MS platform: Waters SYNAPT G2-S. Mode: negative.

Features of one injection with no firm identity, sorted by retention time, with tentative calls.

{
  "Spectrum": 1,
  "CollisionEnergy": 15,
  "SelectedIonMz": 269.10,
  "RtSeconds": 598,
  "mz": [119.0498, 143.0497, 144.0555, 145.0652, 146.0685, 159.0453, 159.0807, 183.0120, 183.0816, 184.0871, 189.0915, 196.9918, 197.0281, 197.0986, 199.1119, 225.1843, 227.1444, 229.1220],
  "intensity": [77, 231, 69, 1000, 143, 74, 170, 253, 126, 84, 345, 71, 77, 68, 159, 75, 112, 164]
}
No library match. No formula scored well.

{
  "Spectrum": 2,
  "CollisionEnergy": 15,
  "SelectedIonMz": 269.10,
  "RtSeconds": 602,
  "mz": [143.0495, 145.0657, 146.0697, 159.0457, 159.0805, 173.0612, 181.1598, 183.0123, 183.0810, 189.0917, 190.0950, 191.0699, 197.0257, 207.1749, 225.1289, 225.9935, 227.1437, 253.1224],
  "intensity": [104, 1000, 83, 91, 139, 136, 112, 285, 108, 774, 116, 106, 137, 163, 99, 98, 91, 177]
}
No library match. No formula scored well.

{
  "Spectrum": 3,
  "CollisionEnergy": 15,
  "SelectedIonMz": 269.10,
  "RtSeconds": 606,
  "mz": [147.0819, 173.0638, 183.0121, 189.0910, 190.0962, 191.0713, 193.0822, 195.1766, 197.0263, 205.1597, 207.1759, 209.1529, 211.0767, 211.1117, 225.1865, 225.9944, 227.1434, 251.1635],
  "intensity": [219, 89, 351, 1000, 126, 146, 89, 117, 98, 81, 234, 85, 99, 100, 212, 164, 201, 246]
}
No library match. No formula scored well.

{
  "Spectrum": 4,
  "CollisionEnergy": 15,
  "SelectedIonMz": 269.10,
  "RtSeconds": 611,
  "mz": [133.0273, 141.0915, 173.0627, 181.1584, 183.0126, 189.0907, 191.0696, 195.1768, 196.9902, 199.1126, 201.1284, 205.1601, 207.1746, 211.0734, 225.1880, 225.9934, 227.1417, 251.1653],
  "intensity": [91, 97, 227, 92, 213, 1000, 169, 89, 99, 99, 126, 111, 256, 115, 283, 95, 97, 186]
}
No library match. No formula scored well.

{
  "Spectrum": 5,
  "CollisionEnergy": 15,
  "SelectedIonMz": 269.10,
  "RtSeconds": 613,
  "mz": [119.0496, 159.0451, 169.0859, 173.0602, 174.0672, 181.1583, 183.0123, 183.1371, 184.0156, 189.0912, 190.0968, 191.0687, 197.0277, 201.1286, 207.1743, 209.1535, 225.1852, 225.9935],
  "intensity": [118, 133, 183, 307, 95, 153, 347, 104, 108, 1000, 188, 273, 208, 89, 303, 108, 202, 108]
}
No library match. No formula scored well.

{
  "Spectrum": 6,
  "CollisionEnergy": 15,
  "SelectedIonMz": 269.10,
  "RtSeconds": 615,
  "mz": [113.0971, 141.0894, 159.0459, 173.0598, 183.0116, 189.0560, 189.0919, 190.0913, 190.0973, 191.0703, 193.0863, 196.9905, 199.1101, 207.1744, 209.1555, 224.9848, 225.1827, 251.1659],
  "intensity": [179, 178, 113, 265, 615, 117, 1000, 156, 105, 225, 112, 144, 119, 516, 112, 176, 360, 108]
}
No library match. No formula scored well.

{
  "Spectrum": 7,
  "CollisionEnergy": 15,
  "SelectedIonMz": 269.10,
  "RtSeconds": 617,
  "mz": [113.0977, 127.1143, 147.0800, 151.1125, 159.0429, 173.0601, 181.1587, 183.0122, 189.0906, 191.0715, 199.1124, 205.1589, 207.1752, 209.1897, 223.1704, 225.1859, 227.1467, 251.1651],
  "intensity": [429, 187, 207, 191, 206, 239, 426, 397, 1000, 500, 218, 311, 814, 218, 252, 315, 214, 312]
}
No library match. No formula scored well.

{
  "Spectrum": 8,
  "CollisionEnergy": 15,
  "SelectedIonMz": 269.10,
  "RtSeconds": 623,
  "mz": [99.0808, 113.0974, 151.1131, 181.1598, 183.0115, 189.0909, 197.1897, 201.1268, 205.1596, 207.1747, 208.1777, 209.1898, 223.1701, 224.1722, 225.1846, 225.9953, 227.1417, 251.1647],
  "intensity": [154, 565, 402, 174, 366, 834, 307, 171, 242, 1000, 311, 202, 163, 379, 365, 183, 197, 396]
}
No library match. No formula scored well.

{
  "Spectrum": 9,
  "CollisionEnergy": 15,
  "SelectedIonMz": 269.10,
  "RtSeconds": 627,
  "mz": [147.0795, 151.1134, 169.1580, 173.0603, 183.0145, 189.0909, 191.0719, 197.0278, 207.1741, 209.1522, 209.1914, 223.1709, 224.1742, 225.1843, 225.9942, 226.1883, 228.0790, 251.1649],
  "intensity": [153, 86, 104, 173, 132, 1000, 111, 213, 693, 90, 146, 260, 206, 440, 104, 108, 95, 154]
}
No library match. No formula scored well.

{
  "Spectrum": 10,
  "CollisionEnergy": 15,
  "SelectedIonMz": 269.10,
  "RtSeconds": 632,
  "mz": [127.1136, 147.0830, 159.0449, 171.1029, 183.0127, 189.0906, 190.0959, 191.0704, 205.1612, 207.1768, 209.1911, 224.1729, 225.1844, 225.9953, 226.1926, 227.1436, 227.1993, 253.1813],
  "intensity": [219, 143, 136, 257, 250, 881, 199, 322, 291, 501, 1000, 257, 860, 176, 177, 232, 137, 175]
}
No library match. No formula scored well.

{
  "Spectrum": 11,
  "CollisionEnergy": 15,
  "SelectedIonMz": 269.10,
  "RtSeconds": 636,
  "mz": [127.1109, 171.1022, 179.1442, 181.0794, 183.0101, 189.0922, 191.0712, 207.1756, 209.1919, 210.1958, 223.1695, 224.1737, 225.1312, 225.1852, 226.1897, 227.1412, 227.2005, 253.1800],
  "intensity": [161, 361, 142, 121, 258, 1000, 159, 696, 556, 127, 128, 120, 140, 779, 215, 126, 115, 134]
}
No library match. No formula scored well.

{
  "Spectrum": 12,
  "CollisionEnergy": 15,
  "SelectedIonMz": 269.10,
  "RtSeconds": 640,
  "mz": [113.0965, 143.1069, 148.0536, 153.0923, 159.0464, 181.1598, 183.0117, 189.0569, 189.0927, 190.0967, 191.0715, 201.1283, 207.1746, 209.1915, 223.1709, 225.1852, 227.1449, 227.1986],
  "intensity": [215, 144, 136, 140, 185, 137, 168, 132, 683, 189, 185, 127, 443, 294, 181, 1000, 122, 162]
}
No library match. No formula scored well.

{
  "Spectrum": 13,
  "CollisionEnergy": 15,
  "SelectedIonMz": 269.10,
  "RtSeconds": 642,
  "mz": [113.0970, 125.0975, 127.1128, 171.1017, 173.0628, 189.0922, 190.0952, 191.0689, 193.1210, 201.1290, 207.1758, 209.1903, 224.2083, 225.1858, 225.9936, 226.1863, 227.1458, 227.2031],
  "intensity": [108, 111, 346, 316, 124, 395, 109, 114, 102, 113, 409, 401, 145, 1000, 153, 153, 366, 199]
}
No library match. No formula scored well.

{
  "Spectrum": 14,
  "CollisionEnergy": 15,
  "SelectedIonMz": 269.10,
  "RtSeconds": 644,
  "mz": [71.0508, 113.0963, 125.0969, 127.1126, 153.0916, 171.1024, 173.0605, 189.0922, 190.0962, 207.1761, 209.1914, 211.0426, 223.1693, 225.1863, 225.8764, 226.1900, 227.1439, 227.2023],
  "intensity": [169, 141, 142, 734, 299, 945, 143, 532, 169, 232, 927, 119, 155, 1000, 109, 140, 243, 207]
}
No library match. No formula scored well.

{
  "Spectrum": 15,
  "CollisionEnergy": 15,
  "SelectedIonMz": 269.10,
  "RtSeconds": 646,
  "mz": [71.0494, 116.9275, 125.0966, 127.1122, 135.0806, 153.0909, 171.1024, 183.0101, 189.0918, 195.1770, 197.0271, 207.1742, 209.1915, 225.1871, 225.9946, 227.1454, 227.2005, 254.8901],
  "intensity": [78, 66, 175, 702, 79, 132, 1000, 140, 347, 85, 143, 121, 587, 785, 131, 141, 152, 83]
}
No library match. No formula scored well.

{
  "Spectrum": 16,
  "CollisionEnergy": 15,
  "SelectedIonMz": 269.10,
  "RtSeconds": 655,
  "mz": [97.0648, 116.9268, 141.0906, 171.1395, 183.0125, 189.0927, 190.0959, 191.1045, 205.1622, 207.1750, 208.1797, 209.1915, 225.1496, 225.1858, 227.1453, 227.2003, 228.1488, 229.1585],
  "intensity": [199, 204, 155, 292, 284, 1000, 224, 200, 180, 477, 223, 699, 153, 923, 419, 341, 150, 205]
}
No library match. No formula scored well.

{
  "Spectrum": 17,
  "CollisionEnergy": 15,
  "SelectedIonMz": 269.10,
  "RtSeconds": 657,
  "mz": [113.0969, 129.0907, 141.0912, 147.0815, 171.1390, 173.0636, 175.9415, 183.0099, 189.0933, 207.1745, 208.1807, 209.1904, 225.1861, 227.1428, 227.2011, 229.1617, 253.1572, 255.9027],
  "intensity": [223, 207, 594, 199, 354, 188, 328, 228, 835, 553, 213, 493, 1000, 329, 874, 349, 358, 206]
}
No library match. No formula scored well.

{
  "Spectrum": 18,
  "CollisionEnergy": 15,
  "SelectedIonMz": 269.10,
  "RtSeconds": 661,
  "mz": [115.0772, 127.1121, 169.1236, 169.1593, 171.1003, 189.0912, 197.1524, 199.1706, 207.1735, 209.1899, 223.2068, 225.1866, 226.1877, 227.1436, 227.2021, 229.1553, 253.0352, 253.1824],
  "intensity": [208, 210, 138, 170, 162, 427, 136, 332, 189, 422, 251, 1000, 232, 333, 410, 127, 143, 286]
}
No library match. No formula scored well.

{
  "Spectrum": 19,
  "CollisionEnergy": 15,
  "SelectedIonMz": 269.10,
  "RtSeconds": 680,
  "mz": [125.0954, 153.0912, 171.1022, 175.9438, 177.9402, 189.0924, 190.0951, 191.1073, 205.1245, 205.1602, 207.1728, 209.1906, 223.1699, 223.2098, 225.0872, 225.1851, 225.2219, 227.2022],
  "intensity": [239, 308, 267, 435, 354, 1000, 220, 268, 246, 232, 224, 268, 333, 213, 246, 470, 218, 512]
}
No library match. No formula scored well.

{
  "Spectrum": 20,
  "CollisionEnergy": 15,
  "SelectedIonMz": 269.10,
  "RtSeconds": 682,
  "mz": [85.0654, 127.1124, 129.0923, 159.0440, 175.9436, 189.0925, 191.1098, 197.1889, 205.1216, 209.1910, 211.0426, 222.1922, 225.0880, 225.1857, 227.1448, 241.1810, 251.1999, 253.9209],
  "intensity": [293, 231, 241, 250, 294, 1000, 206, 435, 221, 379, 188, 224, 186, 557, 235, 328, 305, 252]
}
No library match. No formula scored well.

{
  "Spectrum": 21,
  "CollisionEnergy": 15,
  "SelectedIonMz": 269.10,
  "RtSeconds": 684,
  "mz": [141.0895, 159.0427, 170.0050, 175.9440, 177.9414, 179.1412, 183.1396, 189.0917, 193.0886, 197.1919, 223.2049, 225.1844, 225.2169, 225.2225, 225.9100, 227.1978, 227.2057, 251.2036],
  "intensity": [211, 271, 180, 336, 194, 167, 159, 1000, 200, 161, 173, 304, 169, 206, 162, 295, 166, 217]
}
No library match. No formula scored well.

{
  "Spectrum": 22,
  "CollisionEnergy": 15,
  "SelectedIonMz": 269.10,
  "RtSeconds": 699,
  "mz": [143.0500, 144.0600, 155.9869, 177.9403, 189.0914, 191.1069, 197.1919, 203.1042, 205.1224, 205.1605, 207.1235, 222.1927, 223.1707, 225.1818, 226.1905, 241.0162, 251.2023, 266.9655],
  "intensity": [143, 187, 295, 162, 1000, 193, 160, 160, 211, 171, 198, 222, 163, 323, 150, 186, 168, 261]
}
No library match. No formula scored well.

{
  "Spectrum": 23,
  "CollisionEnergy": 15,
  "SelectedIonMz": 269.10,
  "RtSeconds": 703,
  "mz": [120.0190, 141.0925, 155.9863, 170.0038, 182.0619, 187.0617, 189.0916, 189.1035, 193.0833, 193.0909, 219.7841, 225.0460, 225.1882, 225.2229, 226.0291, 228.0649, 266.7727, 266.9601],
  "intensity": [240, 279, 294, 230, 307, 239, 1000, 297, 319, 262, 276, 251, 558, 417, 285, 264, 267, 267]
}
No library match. No formula scored well.

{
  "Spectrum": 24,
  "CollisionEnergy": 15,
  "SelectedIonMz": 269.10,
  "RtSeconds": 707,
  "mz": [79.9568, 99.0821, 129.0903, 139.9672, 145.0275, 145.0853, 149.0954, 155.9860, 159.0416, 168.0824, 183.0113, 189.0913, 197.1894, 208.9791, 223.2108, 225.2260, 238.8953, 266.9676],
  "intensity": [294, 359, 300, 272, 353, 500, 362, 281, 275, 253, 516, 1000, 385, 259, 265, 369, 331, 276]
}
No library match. No formula scored well.

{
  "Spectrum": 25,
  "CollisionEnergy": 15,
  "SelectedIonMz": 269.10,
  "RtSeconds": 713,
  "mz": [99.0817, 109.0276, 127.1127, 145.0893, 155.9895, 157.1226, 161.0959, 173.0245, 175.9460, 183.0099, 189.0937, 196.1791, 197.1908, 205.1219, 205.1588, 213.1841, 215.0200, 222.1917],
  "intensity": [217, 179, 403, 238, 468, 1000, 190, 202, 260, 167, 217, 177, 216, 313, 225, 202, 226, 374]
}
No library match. No formula scored well.
